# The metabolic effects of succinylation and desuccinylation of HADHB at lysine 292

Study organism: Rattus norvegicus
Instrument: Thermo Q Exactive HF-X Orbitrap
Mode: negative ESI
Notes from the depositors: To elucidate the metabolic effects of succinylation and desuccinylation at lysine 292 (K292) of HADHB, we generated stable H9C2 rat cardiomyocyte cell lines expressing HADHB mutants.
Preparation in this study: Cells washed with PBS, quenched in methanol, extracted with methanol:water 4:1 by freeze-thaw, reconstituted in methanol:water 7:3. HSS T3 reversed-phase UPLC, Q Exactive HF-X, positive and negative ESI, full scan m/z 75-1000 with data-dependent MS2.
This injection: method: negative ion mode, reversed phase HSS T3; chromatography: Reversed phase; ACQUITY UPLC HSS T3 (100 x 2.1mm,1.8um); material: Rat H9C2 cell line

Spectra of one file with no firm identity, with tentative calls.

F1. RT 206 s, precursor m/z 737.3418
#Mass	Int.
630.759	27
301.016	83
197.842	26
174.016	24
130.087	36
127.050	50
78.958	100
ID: Formula candidates: C36H54N2O12P- 0.25. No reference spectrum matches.

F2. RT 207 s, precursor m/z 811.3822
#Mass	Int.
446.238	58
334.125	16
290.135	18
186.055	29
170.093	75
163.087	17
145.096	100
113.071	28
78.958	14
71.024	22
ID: No confident formula. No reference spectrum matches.

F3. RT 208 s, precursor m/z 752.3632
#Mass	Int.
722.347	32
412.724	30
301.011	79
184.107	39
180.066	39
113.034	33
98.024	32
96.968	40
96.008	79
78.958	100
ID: Precursor loses CH2O to 722.347. No confident formula. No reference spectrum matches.

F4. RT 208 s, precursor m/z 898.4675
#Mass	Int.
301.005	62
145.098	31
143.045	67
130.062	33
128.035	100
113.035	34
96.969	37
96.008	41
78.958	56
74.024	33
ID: No confident formula. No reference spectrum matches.

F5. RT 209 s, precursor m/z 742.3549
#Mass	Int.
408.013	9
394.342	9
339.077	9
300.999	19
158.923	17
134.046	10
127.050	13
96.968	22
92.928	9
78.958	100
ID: No confident formula. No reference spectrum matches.

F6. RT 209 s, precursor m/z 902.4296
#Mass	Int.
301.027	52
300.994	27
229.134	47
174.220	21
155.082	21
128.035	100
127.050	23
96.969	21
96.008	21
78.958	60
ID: No confident formula. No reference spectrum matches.

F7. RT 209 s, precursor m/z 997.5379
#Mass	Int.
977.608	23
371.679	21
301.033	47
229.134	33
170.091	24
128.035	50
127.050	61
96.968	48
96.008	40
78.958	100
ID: No confident formula. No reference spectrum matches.

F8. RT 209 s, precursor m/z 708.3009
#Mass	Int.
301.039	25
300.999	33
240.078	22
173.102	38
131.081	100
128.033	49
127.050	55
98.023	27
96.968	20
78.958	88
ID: No confident formula. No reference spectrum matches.

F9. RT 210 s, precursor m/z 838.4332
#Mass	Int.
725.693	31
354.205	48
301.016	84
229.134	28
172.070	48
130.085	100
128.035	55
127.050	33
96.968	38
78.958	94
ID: No confident formula. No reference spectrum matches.

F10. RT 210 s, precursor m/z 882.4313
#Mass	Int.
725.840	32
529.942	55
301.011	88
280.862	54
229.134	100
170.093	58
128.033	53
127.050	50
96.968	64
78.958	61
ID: No confident formula. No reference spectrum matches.

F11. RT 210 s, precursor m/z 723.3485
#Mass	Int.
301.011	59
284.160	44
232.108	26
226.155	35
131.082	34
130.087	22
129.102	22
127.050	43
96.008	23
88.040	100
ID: No confident formula. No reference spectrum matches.

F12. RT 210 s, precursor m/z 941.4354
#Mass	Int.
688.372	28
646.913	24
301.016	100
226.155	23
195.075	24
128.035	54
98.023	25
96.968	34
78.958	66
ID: No confident formula. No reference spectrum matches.

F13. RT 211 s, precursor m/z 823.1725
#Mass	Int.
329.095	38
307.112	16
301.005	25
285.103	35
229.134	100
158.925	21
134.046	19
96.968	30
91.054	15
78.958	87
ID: No confident formula. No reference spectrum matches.

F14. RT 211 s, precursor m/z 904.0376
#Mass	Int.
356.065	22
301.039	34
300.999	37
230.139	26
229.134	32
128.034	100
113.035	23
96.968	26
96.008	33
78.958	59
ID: No confident formula. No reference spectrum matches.

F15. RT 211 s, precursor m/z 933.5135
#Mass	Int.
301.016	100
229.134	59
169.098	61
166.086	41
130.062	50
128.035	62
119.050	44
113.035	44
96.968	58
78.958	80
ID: No confident formula. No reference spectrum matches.
